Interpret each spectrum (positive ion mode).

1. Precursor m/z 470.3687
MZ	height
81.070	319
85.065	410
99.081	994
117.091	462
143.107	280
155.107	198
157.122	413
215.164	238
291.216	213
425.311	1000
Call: Small ions: 157.122 C9H17O2+, 117.091 C6H13O2+, 99.081 C6H11O+. No confident formula. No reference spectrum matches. Retention 7.2 min.

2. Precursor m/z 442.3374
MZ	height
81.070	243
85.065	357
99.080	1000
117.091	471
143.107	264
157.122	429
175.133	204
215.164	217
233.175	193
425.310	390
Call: Small ions: 157.122 C9H17O2+, 117.091 C6H13O2+, 99.080 C6H11O+. No confident formula. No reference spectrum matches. Retention 7.2 min.

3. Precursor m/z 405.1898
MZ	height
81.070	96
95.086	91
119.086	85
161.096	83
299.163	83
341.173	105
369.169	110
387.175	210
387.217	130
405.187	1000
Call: Small ions: 119.086 C9H11+, 95.086 C7H11+, 81.070 C6H9+. No confident formula. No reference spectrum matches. Retention 7.3 min.

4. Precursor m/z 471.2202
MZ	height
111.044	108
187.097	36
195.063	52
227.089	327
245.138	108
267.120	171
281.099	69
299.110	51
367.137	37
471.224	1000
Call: Small ions: 111.044 C6H7O2+. No confident formula. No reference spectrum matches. Retention 7.3 min.

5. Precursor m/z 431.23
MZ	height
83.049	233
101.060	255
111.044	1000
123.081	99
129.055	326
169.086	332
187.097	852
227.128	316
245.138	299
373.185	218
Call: Small ions: 169.086 C9H13O3+, 129.055 C6H9O3+, 111.044 C6H7O2+. No confident formula. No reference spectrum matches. Retention 7.3 min.

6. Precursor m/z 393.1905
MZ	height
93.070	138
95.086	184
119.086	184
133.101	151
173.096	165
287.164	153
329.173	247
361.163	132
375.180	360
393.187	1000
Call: Small ions: 133.101 C10H13+, 119.086 C9H11+, 95.086 C7H11+. No confident formula. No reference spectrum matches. Retention 7.4 min.

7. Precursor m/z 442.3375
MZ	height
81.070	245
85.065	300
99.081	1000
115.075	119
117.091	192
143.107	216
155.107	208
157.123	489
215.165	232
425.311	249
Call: Small ions: 157.123 C9H17O2+, 99.081 C6H11O+, 85.065 C5H9O+. No confident formula. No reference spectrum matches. Retention 7.4 min.

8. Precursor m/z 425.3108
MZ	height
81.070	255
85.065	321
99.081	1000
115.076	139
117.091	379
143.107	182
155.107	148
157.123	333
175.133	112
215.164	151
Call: Small ions: 157.123 C9H17O2+, 117.091 C6H13O2+, 99.081 C6H11O+. No confident formula. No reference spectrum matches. Retention 7.4 min.

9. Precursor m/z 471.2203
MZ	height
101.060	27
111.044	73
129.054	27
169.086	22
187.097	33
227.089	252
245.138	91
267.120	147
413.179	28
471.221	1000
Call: Small ions: 129.054 C6H9O3+, 111.044 C6H7O2+, 101.060 C5H9O2+. No confident formula. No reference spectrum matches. Retention 7.5 min.

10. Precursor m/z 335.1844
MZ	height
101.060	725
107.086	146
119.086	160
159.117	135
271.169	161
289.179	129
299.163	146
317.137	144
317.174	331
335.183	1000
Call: Small ions: 119.086 C9H11+, 107.086 C8H11+, 101.060 C5H9O2+. No confident formula. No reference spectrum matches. Retention 7.6 min.

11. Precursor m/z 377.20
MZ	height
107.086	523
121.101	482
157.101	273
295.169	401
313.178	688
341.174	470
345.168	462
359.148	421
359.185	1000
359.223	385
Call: Small ions: 157.101 C12H13+, 121.101 C9H13+, 107.086 C8H11+. No confident formula. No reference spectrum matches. Retention 7.6 min.

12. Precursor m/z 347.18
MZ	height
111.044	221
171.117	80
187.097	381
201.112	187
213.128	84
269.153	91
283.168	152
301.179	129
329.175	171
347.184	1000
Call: Small ions: 171.117 C13H15+, 111.044 C6H7O2+. No confident formula. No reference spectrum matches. Retention 7.6 min.

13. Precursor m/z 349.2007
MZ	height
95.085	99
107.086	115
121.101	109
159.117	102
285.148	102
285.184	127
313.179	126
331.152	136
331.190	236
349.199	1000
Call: Small ions: 159.117 C12H15+, 121.101 C9H13+, 107.086 C8H11+. No confident formula. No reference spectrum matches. Retention 7.6 min.

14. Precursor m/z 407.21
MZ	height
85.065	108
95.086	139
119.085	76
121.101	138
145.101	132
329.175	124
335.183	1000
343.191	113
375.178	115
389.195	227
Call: Small ions: 145.101 C11H13+, 121.101 C9H13+, 95.086 C7H11+. No confident formula. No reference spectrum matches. Retention 7.6 min.

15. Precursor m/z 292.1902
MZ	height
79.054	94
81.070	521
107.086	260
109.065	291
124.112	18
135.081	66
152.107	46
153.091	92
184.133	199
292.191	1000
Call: Small ions: 109.065 C7H9O+, 107.086 C8H11+, 81.070 C6H9+. No confident formula. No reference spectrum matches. Retention 7.6 min.

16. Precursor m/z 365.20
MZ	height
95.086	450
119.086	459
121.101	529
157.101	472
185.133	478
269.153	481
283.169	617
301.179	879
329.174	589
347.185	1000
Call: Small ions: 157.101 C12H13+, 121.101 C9H13+, 119.086 C9H11+. No confident formula. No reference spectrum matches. Retention 7.7 min.

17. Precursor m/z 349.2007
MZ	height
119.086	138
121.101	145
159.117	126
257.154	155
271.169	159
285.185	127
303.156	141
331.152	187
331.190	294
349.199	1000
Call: Small ions: 159.117 C12H15+, 121.101 C9H13+, 119.086 C9H11+. No confident formula. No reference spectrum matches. Retention 7.7 min.

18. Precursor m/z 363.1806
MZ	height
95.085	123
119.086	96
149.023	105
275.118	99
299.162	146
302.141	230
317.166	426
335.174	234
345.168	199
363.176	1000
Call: Small ions: 119.086 C9H11+, 95.085 C7H11+. No confident formula. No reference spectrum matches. Retention 7.7 min.

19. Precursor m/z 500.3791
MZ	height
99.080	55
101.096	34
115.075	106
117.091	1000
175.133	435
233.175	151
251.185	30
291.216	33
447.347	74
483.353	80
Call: Small ions: 117.091 C6H13O2+, 115.075 C6H11O2+, 99.080 C6H11O+. No confident formula. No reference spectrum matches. Retention 7.7 min.

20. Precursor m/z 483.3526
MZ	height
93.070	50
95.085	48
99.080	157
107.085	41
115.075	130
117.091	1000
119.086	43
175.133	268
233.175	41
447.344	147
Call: Small ions: 117.091 C6H13O2+, 115.075 C6H11O2+, 99.080 C6H11O+. No confident formula. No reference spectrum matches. Retention 7.7 min.

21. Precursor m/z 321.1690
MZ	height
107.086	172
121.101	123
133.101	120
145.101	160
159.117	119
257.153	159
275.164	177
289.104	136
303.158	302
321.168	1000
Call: Small ions: 145.101 C11H13+, 121.101 C9H13+, 107.086 C8H11+. No confident formula. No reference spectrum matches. Retention 7.7 min.

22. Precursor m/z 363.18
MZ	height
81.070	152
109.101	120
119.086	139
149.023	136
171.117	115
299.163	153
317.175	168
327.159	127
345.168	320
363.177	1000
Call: Small ions: 119.086 C9H11+, 109.101 C8H13+, 81.070 C6H9+. No confident formula. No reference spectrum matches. Retention 7.8 min.

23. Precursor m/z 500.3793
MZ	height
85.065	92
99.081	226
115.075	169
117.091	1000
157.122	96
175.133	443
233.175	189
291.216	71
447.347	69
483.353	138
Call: Small ions: 117.091 C6H13O2+, 115.075 C6H11O2+, 99.081 C6H11O+. No confident formula. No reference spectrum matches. Retention 7.8 min.

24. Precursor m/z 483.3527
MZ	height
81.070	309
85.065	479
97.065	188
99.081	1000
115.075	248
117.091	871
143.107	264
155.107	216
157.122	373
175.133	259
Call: Small ions: 117.091 C6H13O2+, 99.081 C6H11O+, 85.065 C5H9O+. No confident formula. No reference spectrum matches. Retention 7.8 min.

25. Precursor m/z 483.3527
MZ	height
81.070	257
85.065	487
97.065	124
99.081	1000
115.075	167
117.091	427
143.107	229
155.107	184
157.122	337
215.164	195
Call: Small ions: 117.091 C6H13O2+, 99.081 C6H11O+, 85.065 C5H9O+. No confident formula. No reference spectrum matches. Retention 7.9 min.

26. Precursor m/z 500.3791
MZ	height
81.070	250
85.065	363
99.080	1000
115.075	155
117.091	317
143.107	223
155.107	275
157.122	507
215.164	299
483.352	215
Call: Small ions: 157.122 C9H17O2+, 99.080 C6H11O+, 85.065 C5H9O+. No confident formula. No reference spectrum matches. Retention 8.0 min.

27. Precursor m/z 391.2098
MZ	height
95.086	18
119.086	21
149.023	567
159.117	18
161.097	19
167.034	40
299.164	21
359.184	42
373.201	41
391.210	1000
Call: No confident formula. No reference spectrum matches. Retention 8.1 min.

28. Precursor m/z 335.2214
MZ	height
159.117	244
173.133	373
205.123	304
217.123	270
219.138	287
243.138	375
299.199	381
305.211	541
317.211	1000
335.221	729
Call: Small ions: 173.133 C13H17+, 159.117 C12H15+. No confident formula. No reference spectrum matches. Retention 8.1 min.

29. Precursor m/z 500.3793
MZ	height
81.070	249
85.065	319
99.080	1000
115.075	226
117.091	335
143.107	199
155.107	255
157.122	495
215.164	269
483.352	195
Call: Small ions: 157.122 C9H17O2+, 117.091 C6H13O2+, 99.080 C6H11O+. No confident formula. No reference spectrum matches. Retention 8.1 min.

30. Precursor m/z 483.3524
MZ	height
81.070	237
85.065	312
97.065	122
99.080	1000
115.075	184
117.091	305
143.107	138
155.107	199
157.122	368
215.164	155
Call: Small ions: 157.122 C9H17O2+, 99.080 C6H11O+, 85.065 C5H9O+. No confident formula. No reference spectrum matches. Retention 8.1 min.

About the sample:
Source given for the study: environmental samples
Instrument: Q Exactive
Preparation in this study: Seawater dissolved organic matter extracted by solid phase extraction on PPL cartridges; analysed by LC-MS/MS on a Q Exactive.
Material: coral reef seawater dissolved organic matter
Extract: PPL solid phase extraction
Setting: coral reef
Study: Coral Reef DOM - HRAMP
